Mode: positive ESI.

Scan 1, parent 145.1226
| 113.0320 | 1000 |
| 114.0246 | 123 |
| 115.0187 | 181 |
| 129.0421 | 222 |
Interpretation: Likely formula C8H16O2 ([M+H]+, ion C8H17O2+). Much of the strong signal is not assigned to this ion. Eluted at 1199 s.

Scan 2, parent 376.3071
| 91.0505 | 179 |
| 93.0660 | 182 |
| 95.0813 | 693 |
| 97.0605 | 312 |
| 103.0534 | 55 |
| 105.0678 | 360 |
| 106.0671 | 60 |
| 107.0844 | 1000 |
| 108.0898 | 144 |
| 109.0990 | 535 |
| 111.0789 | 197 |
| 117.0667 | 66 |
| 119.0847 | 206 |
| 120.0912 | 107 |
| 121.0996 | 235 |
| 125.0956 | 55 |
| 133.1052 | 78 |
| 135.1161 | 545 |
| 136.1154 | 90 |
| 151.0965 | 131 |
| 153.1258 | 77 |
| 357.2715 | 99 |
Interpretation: Small ions: 135.1161 C10H15+, 125.0956 C8H13O+, 119.0847 C9H11+, 107.0844 C8H11+, 103.0534 C8H7+. Eluted at 1203 s.

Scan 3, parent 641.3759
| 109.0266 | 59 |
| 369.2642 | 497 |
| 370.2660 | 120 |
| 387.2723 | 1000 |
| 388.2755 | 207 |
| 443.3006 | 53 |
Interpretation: Likely formula C30H56O14 ([M+H]+, ion C30H57O14+). Likely class: Glycerolipids. A better scan would help confirm this. Eluted at 1207 s.
Annotated peaks: 387.2723: C21H39O6+

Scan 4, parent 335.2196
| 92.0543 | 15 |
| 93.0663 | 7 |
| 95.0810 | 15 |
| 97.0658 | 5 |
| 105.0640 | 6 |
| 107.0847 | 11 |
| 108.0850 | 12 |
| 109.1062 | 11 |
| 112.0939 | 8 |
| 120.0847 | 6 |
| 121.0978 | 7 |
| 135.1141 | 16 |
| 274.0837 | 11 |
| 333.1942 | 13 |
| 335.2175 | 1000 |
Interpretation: Tentative composition C18H32NaO4+. Eluted at 1209 s.

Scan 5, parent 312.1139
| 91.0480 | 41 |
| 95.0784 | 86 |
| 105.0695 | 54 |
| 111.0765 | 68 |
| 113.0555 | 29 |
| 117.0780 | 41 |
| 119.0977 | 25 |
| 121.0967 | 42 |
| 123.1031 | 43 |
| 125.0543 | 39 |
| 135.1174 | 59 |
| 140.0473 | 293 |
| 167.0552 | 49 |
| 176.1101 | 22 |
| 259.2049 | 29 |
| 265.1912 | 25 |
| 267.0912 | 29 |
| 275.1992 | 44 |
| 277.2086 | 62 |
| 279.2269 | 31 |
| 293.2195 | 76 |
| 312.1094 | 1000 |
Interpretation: Small ions: 105.0695 C8H9+. Eluted at 1210 s.

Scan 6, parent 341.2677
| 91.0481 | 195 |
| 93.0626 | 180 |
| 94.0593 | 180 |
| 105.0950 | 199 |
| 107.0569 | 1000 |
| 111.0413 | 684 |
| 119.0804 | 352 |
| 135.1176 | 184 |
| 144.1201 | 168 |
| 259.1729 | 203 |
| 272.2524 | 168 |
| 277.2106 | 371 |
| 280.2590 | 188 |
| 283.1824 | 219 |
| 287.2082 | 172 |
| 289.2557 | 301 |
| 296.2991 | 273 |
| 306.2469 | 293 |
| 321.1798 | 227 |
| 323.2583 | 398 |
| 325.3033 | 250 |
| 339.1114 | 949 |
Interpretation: Small ions: 119.0804 C4H11N2O2+. Eluted at 1215 s.

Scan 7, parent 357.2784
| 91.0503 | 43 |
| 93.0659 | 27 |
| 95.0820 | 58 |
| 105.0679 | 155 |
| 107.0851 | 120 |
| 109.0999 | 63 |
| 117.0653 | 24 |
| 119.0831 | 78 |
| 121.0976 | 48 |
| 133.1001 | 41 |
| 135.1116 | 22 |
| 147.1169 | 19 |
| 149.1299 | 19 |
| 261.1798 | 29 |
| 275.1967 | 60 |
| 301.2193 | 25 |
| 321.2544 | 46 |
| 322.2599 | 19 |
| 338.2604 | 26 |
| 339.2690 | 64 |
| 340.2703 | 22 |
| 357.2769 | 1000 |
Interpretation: Tentative composition C24H37O2+. Another ion of the same compound would help confirm this. Eluted at 1220 s.

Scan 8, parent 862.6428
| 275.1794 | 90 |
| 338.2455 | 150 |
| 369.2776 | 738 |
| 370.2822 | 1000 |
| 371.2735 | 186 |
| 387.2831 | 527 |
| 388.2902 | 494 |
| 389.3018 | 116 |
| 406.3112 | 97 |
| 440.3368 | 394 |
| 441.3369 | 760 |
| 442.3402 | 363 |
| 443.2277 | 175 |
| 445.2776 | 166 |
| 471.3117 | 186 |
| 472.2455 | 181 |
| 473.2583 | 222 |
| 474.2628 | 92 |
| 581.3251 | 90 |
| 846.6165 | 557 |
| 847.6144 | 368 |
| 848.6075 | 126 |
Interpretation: Tentative composition C50H88NO10+. Another ion of the same compound would help confirm this. Eluted at 1225 s.
Annotated peaks: 847.6144: C49H85NO10+• | 846.6165: C50H86O10+• | 473.2583: C23H39NO9+• | 472.2455: C30H34NO4+ | 445.2776: C23H41O8+ | 441.3369: C32H43N+• | 440.3368: C25H46NO5+ | 389.3018: C25H41O3+ | 369.2776: C25H37O2+ | 338.2455: C23H32NO+ | 275.1794: C21H23+

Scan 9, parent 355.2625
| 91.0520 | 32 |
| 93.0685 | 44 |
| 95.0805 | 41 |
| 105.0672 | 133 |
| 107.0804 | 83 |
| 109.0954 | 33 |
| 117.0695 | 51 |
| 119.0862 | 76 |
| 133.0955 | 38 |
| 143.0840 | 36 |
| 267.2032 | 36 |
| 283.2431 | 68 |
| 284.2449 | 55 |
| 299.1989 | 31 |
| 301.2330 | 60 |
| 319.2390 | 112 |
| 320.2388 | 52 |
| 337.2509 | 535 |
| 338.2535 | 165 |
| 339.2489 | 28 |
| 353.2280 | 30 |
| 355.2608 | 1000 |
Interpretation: Tentative composition C24H35O2+. Possibly formed in the source. Eluted at 1231 s.
Annotated peaks: 355.2608: precursor | 337.2509: C24H33O+ | 319.2390: C24H31+ | 299.1989: C20H27O2+ | 143.0840: C11H11+ | 117.0695: C9H9+ | 93.0685: C7H9+

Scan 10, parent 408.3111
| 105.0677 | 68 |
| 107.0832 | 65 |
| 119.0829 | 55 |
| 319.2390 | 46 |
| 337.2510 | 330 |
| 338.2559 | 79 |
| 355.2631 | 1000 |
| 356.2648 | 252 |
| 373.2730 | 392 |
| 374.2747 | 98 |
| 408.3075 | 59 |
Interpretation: Tentatively 3a,7k-chenodeoxy-cholic-acid, CC(CCC(=O)O)C1CCC2C3C(=O)CC4CC(O)CCC4(C)C3CCC12C (C24H38O4, [M+NH4]+). Likely class: Steroids and steroid derivatives. A better scan would help confirm this. Eluted at 1232 s.
Annotated peaks: 408.3075: precursor | 373.2730: C24H37O3+ | 355.2631: C24H35O2+ | 337.2510: C24H33O+ | 319.2390: C24H31+
Candidates for C24H38O4 [M+NH4]+, with the chance of each: 3a,7k-chenodeoxy-cholic-acid, CC(CCC(=O)O)C1CCC2C3C(=O)CC4CC(O)CCC4(C)C3CCC12C, p=0.56 | 12alpha-hydroxy-3-oxo-5beta-cholan-24-oate, CC(CCC(=O)O)C1CCC2C3CCC4CC(=O)CCC4(C)C3CC(O)C12C, p=0.16 | CC(CCC(=O)O)C1CCC2C3CC(=O)C4CC(O)CCC4(C)C3CCC12C, p=0.04 | other, p=0.24

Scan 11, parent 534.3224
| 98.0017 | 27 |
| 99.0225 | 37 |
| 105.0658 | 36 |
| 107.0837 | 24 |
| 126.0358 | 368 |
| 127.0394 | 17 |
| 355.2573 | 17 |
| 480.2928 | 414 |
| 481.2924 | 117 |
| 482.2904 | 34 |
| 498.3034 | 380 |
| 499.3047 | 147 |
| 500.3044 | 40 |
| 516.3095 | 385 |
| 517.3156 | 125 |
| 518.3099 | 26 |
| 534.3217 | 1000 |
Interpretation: Tentative composition C30H48NO5S+. Eluted at 1233 s.
Annotated peaks: 534.3217: precursor | 516.3095: C30H46NO4S+ | 498.3034: C30H44NO3S+ | 482.2904: C26H44NO5S+ | 480.2928: C30H42NO2S+ | 126.0358: C6H8NS+
Candidates for C30H47NO5S [M+H]+, with the chance of each: Cc1ncsc1CCOC(=O)CCC(C)C1CCC2C3C(O)CC4CC(O)CCC4(C)C3CC(O)C12C (in silico), p=0.15 | other, p=0.85

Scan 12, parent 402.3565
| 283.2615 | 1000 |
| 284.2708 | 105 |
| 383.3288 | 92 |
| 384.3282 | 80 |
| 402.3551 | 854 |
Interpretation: [M]+ of C23H48NO4; a weak lead is 2-hexadecanoyloxyethyl-bis(2-hydroxyethyl)-methylazanium, CCCCCCCCCCCCCCCC(=O)OCC[N+](C)(CCO)CCO or something close to it. A better scan would help confirm this. Eluted at 1234 s.
Annotated peaks: 402.3551: precursor | 283.2615: C18H35O2+
Candidates, with the chance of each: 2-hexadecanoyloxyethyl-bis(2-hydroxyethyl)-methylazanium, CCCCCCCCCCCCCCCC(=O)OCC[N+](C)(CCO)CCO as [M]+, p=0.56 | 2-[2-[2-(methylamino)ethoxy]ethoxy]ethyl hexadecanoate, CCCCCCCCCCCCCCCC(=O)OCCOCCOCCNC as [M+H]+, p=0.04 | other, p=0.40

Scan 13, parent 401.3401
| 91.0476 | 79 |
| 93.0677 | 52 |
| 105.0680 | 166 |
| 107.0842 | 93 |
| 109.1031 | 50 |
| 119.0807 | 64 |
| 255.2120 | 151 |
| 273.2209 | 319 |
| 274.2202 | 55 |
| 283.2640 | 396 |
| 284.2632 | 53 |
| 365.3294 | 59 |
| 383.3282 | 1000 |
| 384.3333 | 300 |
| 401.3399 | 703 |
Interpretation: Precursor loses H2O to 383.3282. Small ions: 119.0807 C4H11N2O2+, 107.0842 C8H11+. Eluted at 1239 s.

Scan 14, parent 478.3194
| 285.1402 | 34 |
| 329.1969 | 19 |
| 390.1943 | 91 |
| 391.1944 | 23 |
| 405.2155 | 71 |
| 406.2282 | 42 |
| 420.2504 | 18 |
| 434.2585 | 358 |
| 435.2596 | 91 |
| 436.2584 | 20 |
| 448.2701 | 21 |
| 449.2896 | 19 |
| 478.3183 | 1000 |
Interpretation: Tentative composition C33H40N3+. A better scan would help confirm this. Eluted at 1242 s.
Annotated peaks: 478.3183: precursor | 434.2585: C30H32N3+
Candidates, with the chance of each: CCN=C1C=CC(=C(c2ccc(N(CC)CC)cc2)c2ccc(N(CC)CC)cc2)c2ccccc21 as [M+H]+, p=0.35 | cascade blue, CCNc1cc(C(=C2C=CC(=[N+](CC)CC)C=C2)c2ccc(N(CC)CC)cc2)cc2ccccc12 as [M]+, p=0.03 | CCN=C1C=C(c2ccc(N(CC)CC)cc2)C(=Cc2ccc(N(CC)CC)cc2)c2ccccc21 as [M+H]+, p=0.03 | other, p=0.59

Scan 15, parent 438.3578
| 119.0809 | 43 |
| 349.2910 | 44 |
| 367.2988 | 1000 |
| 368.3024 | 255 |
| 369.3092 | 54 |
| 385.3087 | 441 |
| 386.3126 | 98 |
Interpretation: Formula candidates: C26H48NO4+ (score 0.39, explains 39%). Eluted at 1247 s.

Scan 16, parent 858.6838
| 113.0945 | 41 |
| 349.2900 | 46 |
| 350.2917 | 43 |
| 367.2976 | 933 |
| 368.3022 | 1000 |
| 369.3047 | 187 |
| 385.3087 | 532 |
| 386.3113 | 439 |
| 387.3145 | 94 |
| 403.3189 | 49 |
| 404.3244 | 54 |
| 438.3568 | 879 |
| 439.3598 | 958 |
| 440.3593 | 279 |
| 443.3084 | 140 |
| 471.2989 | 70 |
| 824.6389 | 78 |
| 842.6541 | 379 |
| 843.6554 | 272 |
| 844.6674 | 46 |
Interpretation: Tentative composition C52H92NO8+. Another ion of the same compound would help confirm this. Eluted at 1248 s.

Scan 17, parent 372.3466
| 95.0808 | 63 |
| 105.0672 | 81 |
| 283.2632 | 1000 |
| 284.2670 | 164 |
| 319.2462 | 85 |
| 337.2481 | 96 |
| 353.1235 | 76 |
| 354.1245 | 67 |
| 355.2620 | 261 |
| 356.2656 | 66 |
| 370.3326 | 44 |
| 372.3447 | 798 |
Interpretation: Tentative composition C22H46NO3+. Eluted at 1259 s.
Annotated peaks: 372.3447: precursor | 283.2632: C18H35O2+

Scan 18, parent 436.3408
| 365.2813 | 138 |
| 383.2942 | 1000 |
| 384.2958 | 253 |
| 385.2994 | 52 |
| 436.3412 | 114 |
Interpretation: Likely formula C26H42O4 ([M+NH4]+, ion C26H46NO4+). Eluted at 1262 s.
Annotated peaks: 436.3412: precursor | 383.2942: C26H39O2+ | 365.2813: C26H37O+

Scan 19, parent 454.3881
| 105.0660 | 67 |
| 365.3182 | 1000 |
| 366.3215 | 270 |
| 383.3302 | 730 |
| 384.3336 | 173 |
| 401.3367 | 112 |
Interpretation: Formula candidates: C27H52NO4+ (score 0.37, explains 41%). Eluted at 1268 s.

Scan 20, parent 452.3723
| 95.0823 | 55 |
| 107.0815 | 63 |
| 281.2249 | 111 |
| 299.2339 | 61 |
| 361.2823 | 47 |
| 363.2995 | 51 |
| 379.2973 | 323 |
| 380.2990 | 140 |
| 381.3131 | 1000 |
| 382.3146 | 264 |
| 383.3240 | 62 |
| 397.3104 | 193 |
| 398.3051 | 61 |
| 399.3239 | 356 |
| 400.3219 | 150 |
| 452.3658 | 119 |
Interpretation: Tentative composition C27H50NO4+. A better scan would help confirm this. Eluted at 1281 s.
Annotated peaks: 399.3239: C27H43O2+ | 381.3131: C27H41O+

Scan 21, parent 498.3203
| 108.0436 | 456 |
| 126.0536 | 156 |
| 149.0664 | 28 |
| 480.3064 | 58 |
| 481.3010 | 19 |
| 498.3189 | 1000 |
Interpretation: Tentative composition C28H45NNaO5+. Eluted at 1290 s.
Annotated peaks: 498.3189: precursor | 480.3064: C28H43NNaO4+ | 126.0536: C6H8NO2+ | 108.0436: C6H6NO+

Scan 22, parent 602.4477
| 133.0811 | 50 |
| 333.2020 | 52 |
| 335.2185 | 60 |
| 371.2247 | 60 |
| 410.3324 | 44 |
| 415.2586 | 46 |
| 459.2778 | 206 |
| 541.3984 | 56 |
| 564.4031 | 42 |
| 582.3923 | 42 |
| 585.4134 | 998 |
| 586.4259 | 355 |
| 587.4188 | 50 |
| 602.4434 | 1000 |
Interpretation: Tentative composition C29H64NO11+. This spectrum alone may not be enough to confirm it. Eluted at 1292 s.

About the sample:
Species: Microbacteriaceae
Instrument: micrOTOF-Q II
Sample: insecticidal activity class: C; material: bacterial culture extract; medium: A1 liquid medium; extract: ethyl acetate; method: C18 reverse phase, ESI positive, micrOTOF-Q II; setting: marine, Antarctica
Data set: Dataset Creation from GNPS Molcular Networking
